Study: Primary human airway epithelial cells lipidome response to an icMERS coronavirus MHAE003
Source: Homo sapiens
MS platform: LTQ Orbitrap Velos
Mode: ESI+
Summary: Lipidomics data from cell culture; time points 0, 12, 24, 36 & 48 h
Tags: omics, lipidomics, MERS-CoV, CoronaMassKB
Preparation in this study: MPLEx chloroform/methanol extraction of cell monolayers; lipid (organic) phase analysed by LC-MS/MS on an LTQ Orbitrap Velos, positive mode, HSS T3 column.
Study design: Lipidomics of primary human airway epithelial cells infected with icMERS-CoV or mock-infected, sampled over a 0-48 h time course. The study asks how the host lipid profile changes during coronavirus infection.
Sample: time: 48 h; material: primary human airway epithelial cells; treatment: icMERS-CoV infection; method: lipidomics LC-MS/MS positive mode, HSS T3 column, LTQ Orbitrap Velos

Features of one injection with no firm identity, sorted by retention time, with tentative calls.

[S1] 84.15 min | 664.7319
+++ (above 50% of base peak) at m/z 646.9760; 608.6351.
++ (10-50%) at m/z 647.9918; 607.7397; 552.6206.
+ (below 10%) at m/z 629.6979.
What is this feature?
Likely inorganic or metal-containing ion. This scan alone may not settle the call.

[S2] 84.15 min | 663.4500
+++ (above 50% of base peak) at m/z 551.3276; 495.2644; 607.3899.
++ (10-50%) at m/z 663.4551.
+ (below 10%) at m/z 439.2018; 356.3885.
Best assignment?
Likely Tris(2,4-di-tert-butylphenyl)phosphate, CC(C)(C)c1ccc(OP(=O)(Oc2ccc(C(C)(C)C)cc2C(C)(C)C)Oc2ccc(C(C)(C)C)cc2C(C)(C)C)c(C(C)(C)C)c1 (C42H63O4P, [M+H]+).
Peak assignments: 439.2018 = C26H32O4P+; 495.2644 = C30H40O4P+ (C12H24 lost); 551.3276 = C34H48O4P+ (C8H16 lost); 607.3899 = C38H56O4P+ (C4H8 lost); 663.4551 = C42H64O4P+ precursor
Structure candidates for C42H63O4P [M+H]+, most likely first: 80% Tris(2,4-di-tert-butylphenyl)phosphate, CC(C)(C)c1ccc(OP(=O)(Oc2ccc(C(C)(C)C)cc2C(C)(C)C)Oc2ccc(C(C)(C)C)cc2C(C)(C)C)c(C(C)(C)C)c1; 4% tris(3,5-ditert-butylphenyl) phosphate, CC(C)(C)c1cc(OP(=O)(Oc2cc(C(C)(C)C)cc(C(C)(C)C)c2)Oc2cc(C(C)(C)C)cc(C(C)(C)C)c2)cc(C(C)(C)C)c1; 16% none of these

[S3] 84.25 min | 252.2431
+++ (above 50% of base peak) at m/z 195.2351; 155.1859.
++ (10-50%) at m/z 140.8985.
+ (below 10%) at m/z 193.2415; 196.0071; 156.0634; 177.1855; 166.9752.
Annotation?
Composition C15H30N3+; not identified further. This scan alone may not settle the call. Some main peaks are unassigned, so the spectrum may be mixed.

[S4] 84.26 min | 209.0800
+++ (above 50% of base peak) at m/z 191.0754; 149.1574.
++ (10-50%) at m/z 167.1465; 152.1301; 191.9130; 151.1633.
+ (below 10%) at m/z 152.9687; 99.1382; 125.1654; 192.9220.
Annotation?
Best ion formula, uncertain: C11H13O4+. Some main peaks are unassigned, so the spectrum may be mixed.

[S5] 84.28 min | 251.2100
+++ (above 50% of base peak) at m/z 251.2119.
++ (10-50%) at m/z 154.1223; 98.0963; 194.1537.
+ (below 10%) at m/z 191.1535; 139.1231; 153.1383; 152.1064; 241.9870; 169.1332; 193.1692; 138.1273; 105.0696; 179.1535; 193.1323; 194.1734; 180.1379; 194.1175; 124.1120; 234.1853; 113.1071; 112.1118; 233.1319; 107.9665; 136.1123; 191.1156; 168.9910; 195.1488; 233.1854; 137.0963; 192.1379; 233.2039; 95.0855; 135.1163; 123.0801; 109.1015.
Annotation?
Ranked ion formulas (unconfirmed): C15H27N2O+ (score 0.77, explains 88%). Top candidate: [M+H]+ of C15H26N2O. Under C15H27N2O+: fragments: 234.1853 C15H24NO+, 195.1488 C11H19N2O+, 194.1537 C12H20NO+, 193.1692 C12H21N2+, 193.1323 C11H17N2O+, 192.1379 C12H18NO+, 191.1535 C12H19N2+, 180.1379 C11H18NO+, 179.1535 C11H19N2+, 169.1332 C9H17N2O+, 154.1223 C9H16NO+, 153.1383 C9H17N2+, 152.1064 C9H14NO+, 139.1231 C8H15N2+, 138.1273 C9H16N+, 137.0963 C9H13O+, 136.1123 C9H14N+, 135.1163 C10H15+, 124.1120 C8H14N+, 123.0801 C8H11O+, 113.1071 C6H13N2+, 112.1118 C7H14N+, 109.1015 C8H13+, 105.0696 C8H9+, 98.0963 C6H12N+, 95.0855 C7H11+.

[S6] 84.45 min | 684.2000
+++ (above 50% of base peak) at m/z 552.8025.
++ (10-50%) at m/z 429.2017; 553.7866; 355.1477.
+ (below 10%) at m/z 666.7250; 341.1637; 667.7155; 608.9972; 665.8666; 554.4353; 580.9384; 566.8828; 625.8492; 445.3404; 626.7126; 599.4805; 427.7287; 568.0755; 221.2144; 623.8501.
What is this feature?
Likely siloxane background ion. This scan alone may not settle the call.

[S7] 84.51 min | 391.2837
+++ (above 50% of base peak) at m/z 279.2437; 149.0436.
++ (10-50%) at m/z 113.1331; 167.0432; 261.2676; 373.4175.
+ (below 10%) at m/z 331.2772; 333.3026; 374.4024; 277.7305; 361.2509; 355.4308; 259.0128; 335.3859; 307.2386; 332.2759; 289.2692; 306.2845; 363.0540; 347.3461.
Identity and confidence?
Best ion formula, uncertain: C24H39O4+. Some main peaks are unassigned, so the spectrum may be mixed.

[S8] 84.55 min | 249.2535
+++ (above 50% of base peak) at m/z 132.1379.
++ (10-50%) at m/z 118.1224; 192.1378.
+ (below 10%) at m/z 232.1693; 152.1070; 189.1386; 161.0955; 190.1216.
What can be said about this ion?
Small ions: 132.1379 C7H18NO+, 118.1224 C6H16NO+.

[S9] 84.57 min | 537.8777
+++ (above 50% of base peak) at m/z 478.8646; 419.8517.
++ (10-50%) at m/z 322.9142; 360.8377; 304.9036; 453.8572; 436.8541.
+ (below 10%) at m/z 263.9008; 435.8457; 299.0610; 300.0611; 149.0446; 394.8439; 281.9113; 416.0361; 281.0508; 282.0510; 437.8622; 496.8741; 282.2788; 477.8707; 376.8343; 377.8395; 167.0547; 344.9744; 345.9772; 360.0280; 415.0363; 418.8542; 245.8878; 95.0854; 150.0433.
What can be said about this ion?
Likely inorganic or metal-containing ion.

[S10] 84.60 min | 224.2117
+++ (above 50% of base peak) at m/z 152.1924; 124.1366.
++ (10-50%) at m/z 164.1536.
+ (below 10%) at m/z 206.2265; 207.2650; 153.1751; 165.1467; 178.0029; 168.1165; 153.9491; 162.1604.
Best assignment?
Composition C13H26N3+; not identified further. This scan alone may not settle the call. Some main peaks are unassigned, so the spectrum may be mixed.

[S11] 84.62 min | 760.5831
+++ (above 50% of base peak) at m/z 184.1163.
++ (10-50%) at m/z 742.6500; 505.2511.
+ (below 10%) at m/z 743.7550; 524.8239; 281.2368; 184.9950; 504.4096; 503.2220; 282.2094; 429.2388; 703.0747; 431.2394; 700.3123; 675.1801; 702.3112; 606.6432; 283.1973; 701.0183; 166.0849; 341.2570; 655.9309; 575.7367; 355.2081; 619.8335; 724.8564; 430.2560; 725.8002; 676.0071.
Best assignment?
Best ion formula, uncertain: C42H83NO8P+. This scan alone may not settle the call. Some main peaks are unassigned, so the spectrum may be mixed.

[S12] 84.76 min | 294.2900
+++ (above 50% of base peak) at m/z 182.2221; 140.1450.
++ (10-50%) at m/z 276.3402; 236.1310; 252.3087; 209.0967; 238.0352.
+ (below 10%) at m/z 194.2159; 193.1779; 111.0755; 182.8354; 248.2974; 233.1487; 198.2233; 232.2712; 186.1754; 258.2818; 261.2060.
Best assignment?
Composition C18H36N3+; not identified further. This scan alone may not settle the call. Some main peaks are unassigned, so the spectrum may be mixed.

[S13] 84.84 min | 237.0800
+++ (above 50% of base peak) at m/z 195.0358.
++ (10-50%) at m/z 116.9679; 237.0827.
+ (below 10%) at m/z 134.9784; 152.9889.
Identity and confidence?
Likely calcium adduct ion: CaC8H21O3S+.

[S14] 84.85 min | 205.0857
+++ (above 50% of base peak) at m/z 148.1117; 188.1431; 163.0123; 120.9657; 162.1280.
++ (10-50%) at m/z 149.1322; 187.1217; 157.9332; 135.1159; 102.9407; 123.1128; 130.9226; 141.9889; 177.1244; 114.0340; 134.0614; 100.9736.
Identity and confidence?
Unknown.

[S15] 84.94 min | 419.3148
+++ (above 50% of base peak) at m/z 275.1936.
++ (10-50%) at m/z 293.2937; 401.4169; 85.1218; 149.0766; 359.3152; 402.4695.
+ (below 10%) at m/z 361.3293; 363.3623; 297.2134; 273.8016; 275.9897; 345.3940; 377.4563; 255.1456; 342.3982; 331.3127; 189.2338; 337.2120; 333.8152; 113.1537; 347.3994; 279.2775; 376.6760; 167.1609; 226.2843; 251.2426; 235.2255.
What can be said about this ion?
Best ion formula, uncertain: C26H43O4+. This scan alone may not settle the call. Some main peaks are unassigned, so the spectrum may be mixed.

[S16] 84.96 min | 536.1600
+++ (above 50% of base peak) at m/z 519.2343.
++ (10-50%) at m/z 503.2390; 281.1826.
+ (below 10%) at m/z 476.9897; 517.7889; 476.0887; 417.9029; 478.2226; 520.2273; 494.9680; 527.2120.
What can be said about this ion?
Likely siloxane background ion. This scan alone may not settle the call.
